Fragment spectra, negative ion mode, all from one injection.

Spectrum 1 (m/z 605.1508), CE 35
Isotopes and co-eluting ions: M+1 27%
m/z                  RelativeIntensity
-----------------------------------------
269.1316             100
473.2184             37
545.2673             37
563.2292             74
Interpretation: The ion is C28H29O15-. A better scan would help confirm this. Some main peaks are unassigned, so the spectrum may be mixed. Eluted at 79.9 min.

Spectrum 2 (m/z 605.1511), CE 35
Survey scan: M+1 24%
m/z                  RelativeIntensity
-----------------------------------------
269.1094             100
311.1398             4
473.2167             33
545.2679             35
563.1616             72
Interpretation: The ion is C28H29O15-. A better scan would help confirm this. Some main peaks are unassigned, so the spectrum may be mixed. Eluted at 80.4 min.

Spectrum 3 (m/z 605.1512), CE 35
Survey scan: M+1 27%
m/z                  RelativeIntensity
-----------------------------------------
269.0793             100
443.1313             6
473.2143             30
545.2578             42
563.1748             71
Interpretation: The ion is C28H29O15-. A better scan would help confirm this. Some main peaks are unassigned, so the spectrum may be mixed. Eluted at 80.4 min.

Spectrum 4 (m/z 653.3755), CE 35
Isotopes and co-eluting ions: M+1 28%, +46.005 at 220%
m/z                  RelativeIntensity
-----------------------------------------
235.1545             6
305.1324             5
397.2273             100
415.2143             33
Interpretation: Ranked ion formulas (unconfirmed): C35H59O7P2-, score 0.38. Eluted at 79.8 min.

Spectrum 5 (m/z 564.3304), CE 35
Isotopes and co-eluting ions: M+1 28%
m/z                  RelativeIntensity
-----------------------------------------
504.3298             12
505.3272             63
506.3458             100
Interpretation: The ion is C27H51NO9P-. A better scan would help confirm this. Eluted at 80.5 min.

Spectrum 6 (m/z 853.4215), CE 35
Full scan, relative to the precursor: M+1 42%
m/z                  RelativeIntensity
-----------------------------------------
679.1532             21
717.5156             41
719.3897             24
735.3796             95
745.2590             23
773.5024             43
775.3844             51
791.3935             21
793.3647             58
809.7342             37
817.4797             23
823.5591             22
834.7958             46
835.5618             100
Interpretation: Best ion formula, uncertain: C43H65O17-. Some main peaks are unassigned, so the spectrum may be mixed. Eluted at 80.1 min.

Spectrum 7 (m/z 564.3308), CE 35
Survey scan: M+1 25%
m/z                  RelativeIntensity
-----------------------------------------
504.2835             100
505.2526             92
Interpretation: Best ion formula, uncertain: C27H51NO9P-. Eluted at 80.4 min.

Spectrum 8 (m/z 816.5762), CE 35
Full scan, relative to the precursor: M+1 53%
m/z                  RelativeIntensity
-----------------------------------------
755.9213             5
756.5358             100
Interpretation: Best ion formula, uncertain: C44H83NO10P-. Eluted at 80.5 min.

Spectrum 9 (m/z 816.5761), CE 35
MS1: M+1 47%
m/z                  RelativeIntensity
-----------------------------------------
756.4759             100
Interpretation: The ion is C44H83NO10P-. Some main peaks are unassigned, so the spectrum may be mixed. Eluted at 80.0 min.

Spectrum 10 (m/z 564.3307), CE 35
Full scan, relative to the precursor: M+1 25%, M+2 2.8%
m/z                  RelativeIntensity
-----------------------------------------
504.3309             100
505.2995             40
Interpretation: The ion is C27H51NO9P-. A better scan would help confirm this. Eluted at 80.4 min.

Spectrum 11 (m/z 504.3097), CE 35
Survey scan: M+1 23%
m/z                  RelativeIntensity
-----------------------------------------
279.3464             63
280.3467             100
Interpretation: The ion is C25H47NO7P-. A better scan would help confirm this. Some main peaks are unassigned, so the spectrum may be mixed. Eluted at 80.5 min.

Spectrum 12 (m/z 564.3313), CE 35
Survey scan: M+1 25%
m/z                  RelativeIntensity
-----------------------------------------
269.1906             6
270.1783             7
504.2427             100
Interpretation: The ion is C27H51NO9P-. A better scan would help confirm this. Some main peaks are unassigned, so the spectrum may be mixed. Eluted at 80.3 min.

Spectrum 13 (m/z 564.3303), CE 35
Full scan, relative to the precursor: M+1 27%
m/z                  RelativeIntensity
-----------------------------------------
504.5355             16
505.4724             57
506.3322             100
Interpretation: The ion is C27H51NO9P-. A better scan would help confirm this. Eluted at 80.5 min.

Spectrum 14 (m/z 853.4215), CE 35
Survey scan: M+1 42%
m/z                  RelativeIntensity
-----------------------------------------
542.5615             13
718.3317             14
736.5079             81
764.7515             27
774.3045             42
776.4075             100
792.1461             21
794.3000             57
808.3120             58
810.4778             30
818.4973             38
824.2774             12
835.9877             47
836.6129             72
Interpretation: Best ion formula, uncertain: C43H65O17-. Some main peaks are unassigned, so the spectrum may be mixed. Eluted at 80.1 min.

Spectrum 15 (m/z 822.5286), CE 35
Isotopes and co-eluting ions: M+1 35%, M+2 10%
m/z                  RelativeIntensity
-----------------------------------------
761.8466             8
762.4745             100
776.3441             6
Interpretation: A weak lead: PC 36:6, C44H76NO8P, [M+HCOO]-. Eluted at 80.1 min.
Peak assignments: 762.4745 C42H69NO9P- loss of C3H8O

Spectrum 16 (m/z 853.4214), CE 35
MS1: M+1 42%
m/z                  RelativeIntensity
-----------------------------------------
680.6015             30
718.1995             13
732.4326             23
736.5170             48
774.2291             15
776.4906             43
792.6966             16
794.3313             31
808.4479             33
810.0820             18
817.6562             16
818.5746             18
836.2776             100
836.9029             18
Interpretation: Best ion formula, uncertain: C43H65O17-. Some main peaks are unassigned, so the spectrum may be mixed. Eluted at 80.1 min.

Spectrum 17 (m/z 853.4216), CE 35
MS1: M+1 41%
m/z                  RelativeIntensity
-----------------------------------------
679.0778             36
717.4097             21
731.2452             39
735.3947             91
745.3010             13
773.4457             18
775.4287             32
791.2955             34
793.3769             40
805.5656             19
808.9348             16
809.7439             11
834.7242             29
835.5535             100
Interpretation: Best ion formula, uncertain: C43H65O17-. Some main peaks are unassigned, so the spectrum may be mixed. Eluted at 80.2 min.

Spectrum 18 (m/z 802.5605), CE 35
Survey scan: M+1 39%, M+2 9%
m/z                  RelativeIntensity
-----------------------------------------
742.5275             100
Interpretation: A weak lead: PC 34:2, C42H80NO8P, [M+HCOO]-. Some main peaks are unassigned, so the spectrum may be mixed. Eluted at 80.3 min.

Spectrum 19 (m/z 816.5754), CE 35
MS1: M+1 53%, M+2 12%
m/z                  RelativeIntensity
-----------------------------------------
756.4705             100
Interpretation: Best ion formula, uncertain: C44H83NO10P-. Some main peaks are unassigned, so the spectrum may be mixed. Eluted at 80.0 min.

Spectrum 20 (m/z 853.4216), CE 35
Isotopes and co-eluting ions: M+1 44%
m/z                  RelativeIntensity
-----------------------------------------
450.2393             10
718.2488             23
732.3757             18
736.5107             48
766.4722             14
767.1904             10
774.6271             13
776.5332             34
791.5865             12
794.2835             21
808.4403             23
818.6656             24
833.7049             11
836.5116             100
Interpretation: Best ion formula, uncertain: C43H65O17-. A better scan would help confirm this. Some main peaks are unassigned, so the spectrum may be mixed. Eluted at 80.0 min.

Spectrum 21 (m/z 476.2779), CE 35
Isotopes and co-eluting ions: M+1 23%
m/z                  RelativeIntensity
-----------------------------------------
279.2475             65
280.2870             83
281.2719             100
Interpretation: The ion is C23H43NO7P-. A better scan would help confirm this. Eluted at 79.8 min.

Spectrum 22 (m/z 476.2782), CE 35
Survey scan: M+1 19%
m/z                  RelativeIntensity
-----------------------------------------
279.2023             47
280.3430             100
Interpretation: Best ion formula, uncertain: C23H43NO7P-. A better scan would help confirm this. Some main peaks are unassigned, so the spectrum may be mixed. Eluted at 80.1 min.

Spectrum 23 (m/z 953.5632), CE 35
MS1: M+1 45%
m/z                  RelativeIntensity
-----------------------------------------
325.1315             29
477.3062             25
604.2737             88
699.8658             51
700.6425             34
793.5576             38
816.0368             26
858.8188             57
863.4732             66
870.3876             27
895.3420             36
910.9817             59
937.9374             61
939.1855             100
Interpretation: Best ion formula, uncertain: C46H87N2O14P2-. This ion alone may not settle the call. Some main peaks are unassigned, so the spectrum may be mixed. Eluted at 79.8 min.

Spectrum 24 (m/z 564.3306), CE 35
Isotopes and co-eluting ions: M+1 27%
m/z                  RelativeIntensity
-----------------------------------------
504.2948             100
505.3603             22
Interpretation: The ion is C27H51NO9P-. A better scan would help confirm this. Some main peaks are unassigned, so the spectrum may be mixed. Eluted at 80.4 min.

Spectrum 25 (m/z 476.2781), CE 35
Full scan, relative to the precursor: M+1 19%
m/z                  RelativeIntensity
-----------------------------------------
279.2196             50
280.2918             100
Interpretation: Best ion formula, uncertain: C23H43NO7P-. Eluted at 80.0 min.

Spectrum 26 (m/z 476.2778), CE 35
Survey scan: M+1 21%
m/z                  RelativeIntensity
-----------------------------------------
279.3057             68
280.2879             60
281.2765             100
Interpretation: The ion is C23H43NO7P-. A better scan would help confirm this. Eluted at 79.8 min.

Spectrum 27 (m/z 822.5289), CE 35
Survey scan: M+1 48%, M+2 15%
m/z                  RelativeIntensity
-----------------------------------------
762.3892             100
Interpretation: Best ion formula, uncertain: C45H77NO10P-. Some main peaks are unassigned, so the spectrum may be mixed. Eluted at 80.2 min.

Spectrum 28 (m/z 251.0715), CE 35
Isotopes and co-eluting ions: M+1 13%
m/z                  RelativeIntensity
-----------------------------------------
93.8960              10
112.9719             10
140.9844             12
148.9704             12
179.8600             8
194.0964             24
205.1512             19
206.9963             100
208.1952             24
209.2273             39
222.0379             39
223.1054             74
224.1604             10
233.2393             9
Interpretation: Best ion formula, uncertain: C16H11O3-. A better scan would help confirm this. Eluted at 80.3 min.

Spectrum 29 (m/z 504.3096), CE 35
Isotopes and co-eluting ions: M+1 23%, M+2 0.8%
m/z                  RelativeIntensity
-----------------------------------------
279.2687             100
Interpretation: Likely formula C25H48NO7P ([M-H]-, ion C25H47NO7P-). Class: Glycerophospholipids. A better scan would help confirm this. Eluted at 80.6 min.
Peak assignments: 279.2687 C19H35O-
Candidates for C25H48NO7P [M-H]-, with the chance of each: CCCCCC=CCC=CCCCCCCCC(=O)OCC(O)COP(=O)(O)OCCN(C)C (in silico) (12%); CCCCCC=CCC=CCCCCCCCC(=O)OC(CO)COP(=O)(O)OCCN(C)C (12%); something else (76%)

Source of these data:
Listed for the study as a whole: Petroselinum crispum, blank sample
MS platform: LTQ-FT (Thermo Fisher Scientific)
Sample metadata: cultivar: Paramount; treatment: greenhouse grown, 34S labeled; organism: Petroselinum crispum; tissue: shoot
Project: LC-MS analysis of parsley
Repository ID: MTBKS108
